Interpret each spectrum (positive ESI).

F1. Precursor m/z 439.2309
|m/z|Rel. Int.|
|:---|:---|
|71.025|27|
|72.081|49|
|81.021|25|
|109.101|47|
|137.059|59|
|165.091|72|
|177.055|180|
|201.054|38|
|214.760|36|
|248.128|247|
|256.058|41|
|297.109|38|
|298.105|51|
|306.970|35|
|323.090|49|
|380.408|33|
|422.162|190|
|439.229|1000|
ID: Best ion formula, uncertain: C21H36NaO8+. A better scan would help confirm this. Observed at 307 s.

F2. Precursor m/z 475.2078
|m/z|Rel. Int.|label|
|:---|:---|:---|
|145.028|88|C9H5O2+|
|165.091|55|C10H13O2+|
|177.054|1000||
|207.065|37||
|209.128|119|C11H17N2O2+|
|299.159|221|C14H23N2O5+|
|385.175|57|C21H25N2O5+|
ID: Likely formula C24H30N2O8 ([M+H]+, ion C24H31N2O8+). Confidence 0.89. Observed at 310 s.

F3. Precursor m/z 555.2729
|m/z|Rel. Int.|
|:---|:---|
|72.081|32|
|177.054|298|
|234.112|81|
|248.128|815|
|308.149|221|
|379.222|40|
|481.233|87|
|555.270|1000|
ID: Formula candidates: C27H43N2O8S+, score 0.29. Observed at 313 s.

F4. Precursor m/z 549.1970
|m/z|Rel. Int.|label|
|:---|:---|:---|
|121.028|1000|C7H5O2+|
|139.039|48|C7H7O3+|
|167.071|33||
|173.096|50|C12H13O+|
|175.075|47|C11H11O2+|
|177.055|90||
|181.049|78|C9H9O4+|
|181.086|76|C10H13O3+|
|201.091|196|C13H13O2+|
|205.086|33||
|207.101|42|C12H15O3+|
|219.100|44||
|221.117|88|C13H17O3+|
|233.117|520|C14H17O3+|
|249.111|126|C14H17O4+|
|251.127|254|C14H19O4+|
|299.076|70|C13H15O8+|
|339.105|30||
|510.256|35||
|549.192|102|C27H33O12+ precursor|
ID: Best ion formula, uncertain: C27H33O12+. Confidence 0.60. Observed at 304 s.

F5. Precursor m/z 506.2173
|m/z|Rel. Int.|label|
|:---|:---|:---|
|58.066|375|C3H8N+|
|219.080|29||
|248.128|50|C14H18NO3+|
|251.106|186|C17H15O2+|
|279.101|540|C18H15O3+|
|292.072|354|C18H12O4+•|
|307.096|399|C19H15O4+|
|429.133|261|C26H21O6+|
|446.135|209|C26H22O7+•|
|461.159|918|C27H25O7+|
|506.217|1000|C29H32NO7+ precursor|
ID: Best ion formula, uncertain: C29H32NO7+. Another ion of the same compound would help confirm this. Confidence 0.56. Observed at 301 s.

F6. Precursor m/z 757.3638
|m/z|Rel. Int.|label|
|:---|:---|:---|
|109.102|104|C8H13+|
|119.086|95|C9H11+|
|121.028|133|C7H5O2+|
|133.101|40||
|135.117|200|C10H15+|
|161.096|44|C11H13O+|
|175.148|105|C13H19+|
|177.054|319||
|193.158|259|C13H21O+|
|205.086|50|C12H13O3+|
|211.169|374|C13H23O2+|
|223.096|1000|C12H15O4+|
|367.138|84|C18H23O8+|
|385.148|119|C18H25O9+|
|401.279|204||
|411.230|48||
|419.290|157|C27H40NaO2+|
|427.260|31||
|577.321|121|C28H49O12+|
|595.336|139||
ID: Best ion formula, uncertain: C35H58NaO16+. A better scan would help confirm this. Confidence 0.75. Observed at 305 s.

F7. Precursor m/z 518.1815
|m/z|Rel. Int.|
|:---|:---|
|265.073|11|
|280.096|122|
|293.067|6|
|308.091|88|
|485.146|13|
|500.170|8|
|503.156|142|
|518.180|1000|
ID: Formula candidates: C29H28NO8+, score 0.82. The first would be C29H27NO8 as [M+H]+. Assuming C29H28NO8+: main product ions: 500.170 C29H26NO7+, 308.091 C18H14NO4+, 280.096 C17H14NO3+. Observed at 299 s.

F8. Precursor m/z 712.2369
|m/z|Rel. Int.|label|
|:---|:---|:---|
|56.052|16||
|77.054|23||
|82.895|21||
|177.013|22|C4H5N2O6+|
|234.038|25||
|268.804|25||
|282.722|28||
|337.671|41||
|382.698|28||
|474.153|51||
|484.135|67||
|502.146|141||
|562.058|27||
|637.669|26||
|694.228|129|C35H37KN5O8+|
|712.236|1000|C35H39KN5O9+ precursor|
ID: Best ion formula, uncertain: C35H39KN5O9+. Another ion of the same compound would help confirm this. Confidence 0.73. Observed at 310 s.

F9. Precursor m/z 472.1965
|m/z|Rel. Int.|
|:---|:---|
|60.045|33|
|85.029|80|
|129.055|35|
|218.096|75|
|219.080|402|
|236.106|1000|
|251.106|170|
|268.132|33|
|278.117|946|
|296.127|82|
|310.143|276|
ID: Neutral losses: C6H10O5 to 310.143. Formula candidates: C25H30NO8+, score 0.87. Assuming C25H30NO8+: peaks explained: 310.143 C19H20NO3+, 296.127 C18H18NO3+, 278.117 C18H16NO2+, 251.106 C17H15O2+, 236.106 C16H14NO+, 219.080 C16H11O+, 218.096 C16H12N+, 85.029 C4H5O2+. Observed at 302 s.

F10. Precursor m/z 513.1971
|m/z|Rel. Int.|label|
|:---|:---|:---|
|81.034|125|C5H5O+|
|85.029|99|C4H5O2+|
|90.004|72||
|97.029|110|C5H5O2+|
|99.044|186|C5H7O2+|
|105.070|320|C8H9+|
|109.029|145|C6H5O2+|
|127.039|344|C6H7O3+|
|133.101|427|C10H13+|
|151.114|79||
|161.096|1000|C11H13O+|
|163.112|318|C11H15O+|
|173.097|76||
|177.055|172||
|179.105|339|C11H15O2+|
|189.091|504|C12H13O2+|
|207.101|236|C12H15O3+|
|249.110|73||
|291.126|74||
|305.136|110||
|321.961|65||
|323.149|192|C17H23O6+|
|333.133|199|C18H21O6+|
|337.660|111||
|351.143|446|C18H23O7+|
|356.326|69||
|423.728|66||
|513.193|117|C24H33O12+ precursor|
ID: Best ion formula, uncertain: C24H33O12+. Confidence 0.81. Observed at 306 s.

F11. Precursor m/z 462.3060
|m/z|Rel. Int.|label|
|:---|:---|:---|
|71.050|92|C4H7O+|
|81.071|87|C6H9+|
|83.086|53|C6H11+|
|93.071|48||
|95.086|88|C7H11+|
|107.086|62|C8H11+|
|125.097|163|C8H13O+|
|127.112|68|C8H15O+|
|133.101|383|C10H13+|
|134.144|49||
|134.155|54||
|143.106|358|C8H15O2+|
|145.101|84|C11H13+|
|147.117|81|C11H15+|
|149.133|191|C11H17+|
|159.117|79|C12H15+|
|164.041|51||
|165.091|90|C10H13O2+|
|167.143|1000|C11H19O+|
|177.055|101||
|201.164|150|C15H21+|
|219.174|627|C15H23O+|
|230.814|49||
|237.185|223|C15H25O2+|
|266.182|54||
|337.702|63||
|343.701|53||
|386.694|58||
ID: Likely formula C23H40O8 ([M+NH4]+, ion C23H44NO8+). Confidence 0.79. Observed at 310 s.

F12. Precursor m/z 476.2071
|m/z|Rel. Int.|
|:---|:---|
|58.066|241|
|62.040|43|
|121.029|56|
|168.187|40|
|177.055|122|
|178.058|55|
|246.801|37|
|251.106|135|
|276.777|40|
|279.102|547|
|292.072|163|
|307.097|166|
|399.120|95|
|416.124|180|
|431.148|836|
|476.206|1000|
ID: Neutral losses: C2H7N to 431.148. Formula candidates: C28H30NO6+, score 0.54. The first would be C28H29NO6 as [M+H]+. Assuming C28H30NO6+: peaks explained: 431.148 C26H23O6+, 307.097 C19H15O4+, 279.102 C18H15O3+, 251.106 C17H15O2+, 121.029 C7H5O2+, 58.066 C3H8N+. Observed at 307 s.

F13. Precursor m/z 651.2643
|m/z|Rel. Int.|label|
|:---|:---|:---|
|121.028|347|C7H5O2+|
|173.095|52|C12H13O+|
|181.086|37||
|187.074|39||
|201.091|137|C13H13O2+|
|205.086|242|C12H13O3+|
|207.065|35||
|221.117|71|C13H17O3+|
|223.096|1000|C12H15O4+|
|233.117|414|C14H17O3+|
|249.112|233|C14H17O4+|
|251.127|193|C14H19O4+|
|368.121|37||
|369.123|37||
|383.134|34||
|401.144|42|C18H25O10+|
ID: Best ion formula, uncertain: C32H43O14+. Confidence 0.84. Observed at 303 s.

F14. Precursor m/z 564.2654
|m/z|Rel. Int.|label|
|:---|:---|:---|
|59.050|254|C3H7O+|
|71.050|98|C4H7O+|
|85.029|166|C4H5O2+|
|105.034|43||
|117.091|125|C6H13O2+|
|129.055|99|C6H9O3+|
|147.066|56|C6H11O4+|
|163.075|1000|C10H11O2+|
|167.071|37||
|177.055|60||
|239.127|332|C13H19O4+|
|354.080|56||
ID: Likely formula C25H38O13 ([M+NH4]+, ion C25H42NO13+). A better scan would help confirm this. Confidence 0.75. Observed at 306 s.

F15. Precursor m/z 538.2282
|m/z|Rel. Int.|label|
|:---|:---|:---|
|85.029|94|C4H5O2+|
|131.049|47|C9H7O+|
|137.060|983|C8H9O2+|
|145.049|48|C6H9O4+|
|163.075|150|C10H11O2+|
|223.096|69|C12H15O4+|
|263.107|44|C18H15O2+|
|291.101|164|C19H15O3+|
|305.117|84||
|309.112|34||
|323.127|292||
|341.138|1000|C20H21O5+|
|359.148|459|C20H23O6+|
ID: [M+NH4]+ of C26H32O11; a weak lead is Matairesinoside, COc1cc(CC2COC(=O)C2Cc2ccc(OC3OC(CO)C(O)C(O)C3O)c(OC)c2)ccc1O or something close to it. Class: Lignan glycosides. Confidence 0.53. Observed at 302 s.
Possible structures for C26H32O11 [M+NH4]+ (probability): 0.53 Matairesinoside, COc1cc(CC2COC(=O)C2Cc2ccc(OC3OC(CO)C(O)C(O)C3O)c(OC)c2)ccc1O; 0.08 Styraxlignolide d, COc1cc(CC2C(=O)OCC2Cc2ccc(OC3OC(CO)C(O)C(O)C3O)c(OC)c2)ccc1O; 0.39 something else

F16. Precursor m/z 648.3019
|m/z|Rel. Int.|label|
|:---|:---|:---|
|177.054|1000||
|189.127|37||
|203.069|57|C12H11O3+|
|241.085|166|C15H13O3+|
|259.096|144|C15H15O4+|
|277.106|36||
|280.117|35||
|388.137|41|C20H22NO7+|
|406.149|103|C20H24NO8+|
|424.159|52|C20H26NO9+|
ID: Best ion formula, uncertain: C33H46NO12+. Confidence 0.84. Observed at 311 s.

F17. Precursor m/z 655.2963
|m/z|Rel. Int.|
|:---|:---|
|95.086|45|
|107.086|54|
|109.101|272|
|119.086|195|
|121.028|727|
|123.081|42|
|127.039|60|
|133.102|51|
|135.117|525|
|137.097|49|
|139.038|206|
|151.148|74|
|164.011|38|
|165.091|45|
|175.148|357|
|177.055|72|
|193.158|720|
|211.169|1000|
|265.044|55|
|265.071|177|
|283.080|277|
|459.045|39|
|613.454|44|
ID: Small ions: 151.148 C11H19+, 139.038 C7H7O3+, 135.117 C10H15+, 127.039 C6H7O3+, 119.086 C9H11+, 109.101 C8H13+. Observed at 306 s.

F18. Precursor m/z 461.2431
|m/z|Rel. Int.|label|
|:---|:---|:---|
|165.090|24||
|177.054|365||
|214.122|149|C14H16NO+|
|248.128|647|C14H18NO3+|
|461.242|1000|C28H33N2O4+ precursor|
ID: Best ion formula, uncertain: C28H33N2O4+. Confidence 0.58. Observed at 304 s.

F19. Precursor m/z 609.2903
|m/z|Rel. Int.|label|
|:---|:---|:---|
|121.028|144|C7H5O2+|
|149.096|35||
|189.127|34||
|205.085|55|C12H13O3+|
|207.138|102|C13H19O2+|
|223.096|1000|C12H15O4+|
|367.138|109|C18H23O8+|
|385.148|94|C18H25O9+|
ID: Best ion formula, uncertain: C31H45O12+. Confidence 0.80. Observed at 302 s.

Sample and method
Organism or sample type: Nandina domestica
MS platform: Orbitrap Fusion
Setting: botanical garden, adult live plants
Material: stem
Data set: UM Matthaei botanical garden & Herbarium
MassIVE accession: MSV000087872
